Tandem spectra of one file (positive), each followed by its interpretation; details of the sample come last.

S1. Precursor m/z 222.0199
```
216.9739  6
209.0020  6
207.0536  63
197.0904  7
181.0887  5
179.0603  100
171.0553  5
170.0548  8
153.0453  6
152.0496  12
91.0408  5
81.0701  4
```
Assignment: Likely metal adduct ion. This scan alone may not settle the call. Estimated probability 0.60. RT 202 s.

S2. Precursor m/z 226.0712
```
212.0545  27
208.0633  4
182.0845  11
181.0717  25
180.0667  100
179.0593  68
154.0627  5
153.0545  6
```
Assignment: [M+H]+ of C13H8N2O2; best candidate, uncertain: phenazine-1-carboxylic acid, O=C(O)c1cccc2nc3ccccc3nc12. What was isolated is the M+1 isotope of that ion. Estimated probability 0.69. RT 224 s.

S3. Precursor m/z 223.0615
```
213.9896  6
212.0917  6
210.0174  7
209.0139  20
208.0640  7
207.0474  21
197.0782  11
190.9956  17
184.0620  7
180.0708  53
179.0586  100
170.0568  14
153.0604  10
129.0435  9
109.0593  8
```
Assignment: Reads as calcium adduct ion (CaC10H15O3+). This scan alone may not settle the call. Estimated probability 0.60. RT 224 s.

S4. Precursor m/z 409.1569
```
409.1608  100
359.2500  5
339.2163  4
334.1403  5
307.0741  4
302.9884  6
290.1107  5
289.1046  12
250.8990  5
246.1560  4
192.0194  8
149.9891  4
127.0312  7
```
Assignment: Best ion formula, uncertain: C21H26N2NaO3S+. Another ion of the same compound would help confirm this. Estimated probability 0.69. RT 243 s.
Assigned peaks: 334.1403 C19H21NNaO3+ | 307.0741 C17H16NaO2S+

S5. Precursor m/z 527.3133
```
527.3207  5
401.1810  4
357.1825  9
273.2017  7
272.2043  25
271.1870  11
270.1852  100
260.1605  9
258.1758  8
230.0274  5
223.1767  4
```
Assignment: Tentatively Rha-C10-C10, CCCCCCCC(CC(=O)O)OC(=O)CC(CCCCCCC)OC1OC(C)C(O)C(O)C1O or a related isomer (C26H48O9, [M+Na]+). Estimated probability 0.57. RT 247 s.
Candidates for C26H48O9 [M+Na]+, with the chance of each: Rha-C10-C10, CCCCCCCC(CC(=O)O)OC(=O)CC(CCCCCCC)OC1OC(C)C(O)C(O)C1O (57%) | none of these (43%)
Assigned peaks: 527.3207 precursor | 401.1810 C17H30NaO9+

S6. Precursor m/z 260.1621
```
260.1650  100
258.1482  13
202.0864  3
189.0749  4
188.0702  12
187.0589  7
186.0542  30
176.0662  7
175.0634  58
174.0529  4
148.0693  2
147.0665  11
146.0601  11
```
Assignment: C16H22NO2+; most likely C16H21NO2 as [M+H]+. No structure assigned. Estimated probability 0.79. RT 259 s.
Candidates for C16H21NO2 [M+H]+, with the chance of each: 2-heptyl-3-hydroxy-4(1H)-Quinolone, CCCCCCCc1nc2ccccc2c(O)c1O (18%) | none of these (82%)
Assigned peaks: 260.1650 precursor | 202.0864 C12H12NO2+ | 188.0702 C11H10NO2+ | 174.0529 C10H8NO2+ | 146.0601 C9H8NO+

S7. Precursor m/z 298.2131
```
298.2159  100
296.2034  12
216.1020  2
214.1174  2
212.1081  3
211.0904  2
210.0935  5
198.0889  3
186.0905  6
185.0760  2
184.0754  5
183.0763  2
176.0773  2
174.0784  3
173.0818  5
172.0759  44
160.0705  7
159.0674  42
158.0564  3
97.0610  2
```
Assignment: Tentatively CCCCCCCCC=CCc1cc(=O)c2ccccc2[nH]1 or a related isomer (C20H27NO, [M+H]+). Likely class: Quinolines and derivatives. Estimated probability 0.50. RT 262 s.
Candidates for C20H27NO [M+H]+, with the chance of each: CCCCCCCCC=CCc1cc(=O)c2ccccc2[nH]1 (50%) | 2-[(E)-dec-1-enyl]-1-methylquinolin-4-one, CCCCCCCCC=Cc1cc(=O)c2ccccc2n1C (6%) | 2-octyl-1-prop-1-enylquinolin-4-one, CC=Cn1c(CCCCCCCC)cc(=O)c2ccccc21 (4%) | none of these (40%)
Assigned peaks: 298.2159 precursor | 212.1081 C14H14NO+ | 198.0889 C13H12NO+ | 186.0905 C12H12NO+ | 184.0754 C12H10NO+ | 172.0759 C11H10NO+

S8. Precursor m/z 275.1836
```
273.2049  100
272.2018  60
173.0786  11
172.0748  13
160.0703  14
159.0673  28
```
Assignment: Best ion formula, uncertain: C17H24NO2+. What was isolated is the M+1 isotope of that ion. RT 268 s.

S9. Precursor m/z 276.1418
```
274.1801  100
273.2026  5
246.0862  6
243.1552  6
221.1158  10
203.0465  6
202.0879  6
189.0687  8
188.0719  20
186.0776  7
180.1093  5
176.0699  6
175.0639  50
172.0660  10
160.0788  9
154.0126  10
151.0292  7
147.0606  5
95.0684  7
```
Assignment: Reads as calcium adduct ion (CaC12H27NOCl+). Estimated probability 0.61. RT 289 s.

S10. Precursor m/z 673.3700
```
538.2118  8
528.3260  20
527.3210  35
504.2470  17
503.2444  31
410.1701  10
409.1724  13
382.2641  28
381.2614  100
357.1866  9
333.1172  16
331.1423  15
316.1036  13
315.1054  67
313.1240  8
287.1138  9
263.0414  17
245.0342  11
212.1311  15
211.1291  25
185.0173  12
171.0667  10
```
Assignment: Tentatively Rha-Rha-C10-C10, CCCCCCCC(CC(=O)O)OC(=O)CC(CCCCCCC)OC1OC(C)C(O)C(O)C1OC1OC(C)C(O)C(O)C1O or a related isomer (C32H58O13, [M+Na]+). Estimated probability 0.63. RT 295 s.
Candidates for C32H58O13 [M+Na]+, with the chance of each: Rha-Rha-C10-C10, CCCCCCCC(CC(=O)O)OC(=O)CC(CCCCCCC)OC1OC(C)C(O)C(O)C1OC1OC(C)C(O)C(O)C1O (63%) | CCCCCCCC(CC(=O)O)OC(=O)CC(CCCCCCC)OC1OC(C)C(O)C(OC2OC(C)C(O)C(O)C2O)C1O (6%) | CCCCCCCC(CC(=O)O)OC(=O)CC(CCCCCCC)OC1(OC2OC(C)C(O)C(O)C2O)COC(C)C(O)C1O (5%) | CCCCCC(C)C(CC(=O)O)OC(=O)CC(OC1OC(C)C(O)C(O)C1OC1OC(C)C(O)C(O)C1O)C(C)CCCCC (4%) | none of these (22%)
Assigned peaks: 287.1138 C13H19O7+ | 263.0414 C9H11O9+ | 211.1291 C10H20NaO3+ | 171.0667 C8H11O4+

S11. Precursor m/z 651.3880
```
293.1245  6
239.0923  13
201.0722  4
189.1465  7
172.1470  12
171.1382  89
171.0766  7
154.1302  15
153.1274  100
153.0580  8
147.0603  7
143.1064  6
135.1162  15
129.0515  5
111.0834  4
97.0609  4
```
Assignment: Tentatively Rha-Rha-C10-C10, CCCCCCCC(CC(=O)O)OC(=O)CC(CCCCCCC)OC1OC(C)C(O)C(O)C1OC1OC(C)C(O)C(O)C1O or a related isomer (C32H58O13, [M+H]+). Estimated probability 0.59. RT 297 s.
Candidates for C32H58O13 [M+H]+, with the chance of each: Rha-Rha-C10-C10, CCCCCCCC(CC(=O)O)OC(=O)CC(CCCCCCC)OC1OC(C)C(O)C(O)C1OC1OC(C)C(O)C(O)C1O (59%) | CCCCCCCC(CC(=O)O)OC(=O)CC(CCCCCCC)OC1OC(C)C(O)C(OC2OC(C)C(O)C(O)C2O)C1O (12%) | none of these (29%)
Assigned peaks: 293.1245 C12H21O8+ | 239.0923 C12H15O5+ | 201.0722 C16H9+ | 189.1465 C10H21O3+ | 171.1382 C10H19O2+ | 153.1274 C10H17O+ | 143.1064 C8H15O2+ | 135.1162 C10H15+

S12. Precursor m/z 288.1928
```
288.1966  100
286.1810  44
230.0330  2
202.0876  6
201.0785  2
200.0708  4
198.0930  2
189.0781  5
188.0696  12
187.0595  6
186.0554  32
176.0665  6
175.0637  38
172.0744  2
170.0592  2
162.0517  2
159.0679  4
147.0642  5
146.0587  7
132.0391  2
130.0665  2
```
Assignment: The ion is C18H26NO2+. RT 303 s.

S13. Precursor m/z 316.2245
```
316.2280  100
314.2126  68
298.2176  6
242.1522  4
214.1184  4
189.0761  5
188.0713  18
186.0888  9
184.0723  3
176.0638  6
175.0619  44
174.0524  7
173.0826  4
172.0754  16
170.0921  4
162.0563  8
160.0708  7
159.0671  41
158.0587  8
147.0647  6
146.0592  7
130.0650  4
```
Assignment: C20H30NO2+; most likely C20H29NO2 as [M+H]+. No structure assigned. Likely class: Quinolines and derivatives. Estimated probability 0.97. RT 305 s.
Candidates for C20H29NO2 [M+H]+, with the chance of each: 1-hydroxy-2-undecylquinolin-4-one, CCCCCCCCCCCc1cc(=O)c2ccccc2n1O (50%) | 3-hydroxy-2-undecyl-1H-quinolin-4-one, CCCCCCCCCCCc1[nH]c2ccccc2c(=O)c1O (7%) | 2-decyl-1-hydroxy-3-methylquinolin-4-one, CCCCCCCCCCc1c(C)c(=O)c2ccccc2n1O (4%) | none of these (39%)
Assigned peaks: 316.2280 precursor | 298.2176 C20H28NO+ | 242.1522 C16H20NO+ | 188.0713 C11H10NO2+ | 172.0754 C11H10NO+ | 162.0563 C9H8NO2+ | 158.0587 C10H8NO+ | 146.0592 C9H8NO+ | 130.0650 C9H8N+

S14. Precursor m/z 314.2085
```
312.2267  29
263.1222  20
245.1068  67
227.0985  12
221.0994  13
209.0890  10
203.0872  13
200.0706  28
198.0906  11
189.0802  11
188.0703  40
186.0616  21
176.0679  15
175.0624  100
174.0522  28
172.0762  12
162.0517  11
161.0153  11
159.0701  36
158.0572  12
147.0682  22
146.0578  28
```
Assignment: Reads as magnesium adduct ion (MgC16H33NOCl+). Estimated probability 0.64. RT 307 s.

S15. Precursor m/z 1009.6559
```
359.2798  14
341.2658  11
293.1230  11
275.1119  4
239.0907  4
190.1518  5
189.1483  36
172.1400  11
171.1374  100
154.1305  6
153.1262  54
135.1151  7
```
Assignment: Best ion formula, uncertain: C52H97O18+. Estimated probability 0.71. RT 318 s.
Candidates for C26H48O9 [2M+H]+, with the chance of each: Rha-C10-C10, CCCCCCCC(CC(=O)O)OC(=O)CC(CCCCCCC)OC1OC(C)C(O)C(O)C1O (30%) | none of these (70%)
Assigned peaks: 359.2798 C20H39O5+ | 341.2658 C20H37O4+ | 293.1230 C12H21O8+ | 275.1119 C12H19O7+ | 239.0907 C12H15O5+ | 189.1483 C10H21O3+ | 171.1374 C10H19O2+ | 153.1262 C10H17O+ | 135.1151 C10H15+

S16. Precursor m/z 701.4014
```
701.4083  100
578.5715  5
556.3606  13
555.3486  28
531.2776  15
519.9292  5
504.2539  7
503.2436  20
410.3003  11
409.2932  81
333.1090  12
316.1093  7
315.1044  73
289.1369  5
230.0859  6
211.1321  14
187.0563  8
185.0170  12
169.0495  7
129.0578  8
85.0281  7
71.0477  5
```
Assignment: Tentatively CCCCCCCCCC(CC(=O)O)OC(=O)CC(CCCCCCC)OC1OC(C)C(O)C(O)C1OC1OC(C)C(O)C(O)C1O or a related isomer (C34H62O13, [M+Na]+). Likely class: Fatty Acyls. Estimated probability 0.52. RT 324 s.
Candidates for C34H62O13 [M+Na]+, with the chance of each: CCCCCCCCCC(CC(=O)O)OC(=O)CC(CCCCCCC)OC1OC(C)C(O)C(O)C1OC1OC(C)C(O)C(O)C1O (38%) | none of these (62%)
Assigned peaks: 701.4083 precursor | 555.3486 C28H52NaO9+ | 169.0495 C8H9O4+ | 85.0281 C4H5O2+ | 71.0477 C4H7O+

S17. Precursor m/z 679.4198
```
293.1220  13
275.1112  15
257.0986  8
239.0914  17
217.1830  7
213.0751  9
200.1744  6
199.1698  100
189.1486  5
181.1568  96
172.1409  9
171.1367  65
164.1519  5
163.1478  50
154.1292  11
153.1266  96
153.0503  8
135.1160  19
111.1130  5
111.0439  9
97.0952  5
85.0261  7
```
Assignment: Tentatively CCCCCCCCCC(CC(=O)OC(CCCCCCC)CC(=O)O)OC1OC(C)C(O)C(O)C1OC1OC(C)C(O)C(O)C1O or a related isomer (C34H62O13, [M+H]+). Estimated probability 0.52. RT 324 s.
Candidates for C34H62O13 [M+H]+, with the chance of each: CCCCCCCCCC(CC(=O)OC(CCCCCCC)CC(=O)O)OC1OC(C)C(O)C(O)C1OC1OC(C)C(O)C(O)C1O (18%) | CCCCCCCCCC(CC(=O)O)OC(=O)CC(CCCCCCC)OC1OC(C)C(O)C(O)C1OC1OC(C)C(O)C(O)C1O (14%) | none of these (68%)
Assigned peaks: 293.1220 C12H21O8+ | 275.1112 C12H19O7+ | 257.0986 C19H13O+ | 239.0914 C12H15O5+ | 213.0751 C10H13O5+ | 199.1698 C12H23O2+ | 189.1486 C10H21O3+ | 181.1568 C12H21O+ | 171.1367 C10H19O2+ | 163.1478 C12H19+ | 153.1266 C10H17O+ | 135.1160 C10H15+ | 111.0439 C6H7O2+

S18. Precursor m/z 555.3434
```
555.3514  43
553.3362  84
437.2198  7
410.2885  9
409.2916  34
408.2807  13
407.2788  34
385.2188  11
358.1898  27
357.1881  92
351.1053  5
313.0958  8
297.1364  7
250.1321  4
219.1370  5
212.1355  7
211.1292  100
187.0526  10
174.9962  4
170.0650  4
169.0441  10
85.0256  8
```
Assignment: Best ion formula, uncertain: C28H50NaO9+. What was isolated is the M+2 isotope of that ion. Estimated probability 0.65. RT 335 s.

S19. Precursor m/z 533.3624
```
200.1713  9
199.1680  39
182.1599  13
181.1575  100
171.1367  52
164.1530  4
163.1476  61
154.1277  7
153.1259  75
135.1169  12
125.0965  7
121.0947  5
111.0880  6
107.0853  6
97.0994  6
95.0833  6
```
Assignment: Tentatively CCCCCCCCCC(CC(=O)OC(CCCCCCC)CC(=O)O)OC1OC(C)C(O)C(O)C1O or a related isomer (C28H52O9, [M+H]+). Estimated probability 0.52. RT 350 s.
Candidates for C28H52O9 [M+H]+, with the chance of each: CCCCCCCCCC(CC(=O)OC(CCCCCCC)CC(=O)O)OC1OC(C)C(O)C(O)C1O (26%) | CCCCCCCCCC(CC(=O)O)OC(=O)CC(CCCCCCC)OC1OC(C)C(O)C(O)C1O (18%) | none of these (56%)
Assigned peaks: 199.1680 C12H23O2+ | 181.1575 C12H21O+ | 171.1367 C10H19O2+ | 163.1476 C12H19+ | 153.1259 C10H17O+ | 135.1169 C10H15+ | 125.0965 C8H13O+ | 107.0853 C8H11+ | 97.0994 C7H13+

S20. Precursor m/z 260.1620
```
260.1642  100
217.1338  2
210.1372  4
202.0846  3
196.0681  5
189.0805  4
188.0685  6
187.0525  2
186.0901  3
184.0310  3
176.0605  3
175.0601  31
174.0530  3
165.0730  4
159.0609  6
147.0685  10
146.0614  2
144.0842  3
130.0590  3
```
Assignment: [M+H]+ of C16H21NO2; best candidate, uncertain: 2-heptyl-3-hydroxy-4(1H)-Quinolone, CCCCCCCc1nc2ccccc2c(O)c1O. RT 362 s.

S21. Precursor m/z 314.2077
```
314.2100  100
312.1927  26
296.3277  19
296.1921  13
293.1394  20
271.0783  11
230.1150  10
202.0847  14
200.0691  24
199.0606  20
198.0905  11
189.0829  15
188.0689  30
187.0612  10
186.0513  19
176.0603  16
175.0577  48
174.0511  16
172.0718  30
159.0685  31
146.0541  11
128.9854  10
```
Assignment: Best ion formula, uncertain: C15H28N3O4+. The call may need more than this one scan. RT 364 s.

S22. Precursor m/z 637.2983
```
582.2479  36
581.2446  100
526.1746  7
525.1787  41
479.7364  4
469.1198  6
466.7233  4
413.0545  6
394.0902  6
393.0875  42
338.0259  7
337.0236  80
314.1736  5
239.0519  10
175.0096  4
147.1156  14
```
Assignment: Best ion formula, uncertain: C33H51O8P2+. Estimated probability 0.58. RT 376 s.
Candidates for C33H50O8P2 [M+H]+, with the chance of each: CC(C)(C)c1ccc(OP2(=O)OCC3(CO2)COP(=O)(Oc2ccc(C(C)(C)C)cc2C(C)(C)C)OC3)c(C(C)(C)C)c1 (47%) | none of these (53%)
Assigned peaks: 581.2446 C29H43O8P2+ | 525.1787 C25H35O8P2+ | 469.1198 C21H27O8P2+ | 413.0545 C17H19O8P2+ | 393.0875 C15H23O8P2+ | 147.1156 C11H15+

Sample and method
Organism: Pseudomonas aeruginosa
Acquired on: microTOF LC
This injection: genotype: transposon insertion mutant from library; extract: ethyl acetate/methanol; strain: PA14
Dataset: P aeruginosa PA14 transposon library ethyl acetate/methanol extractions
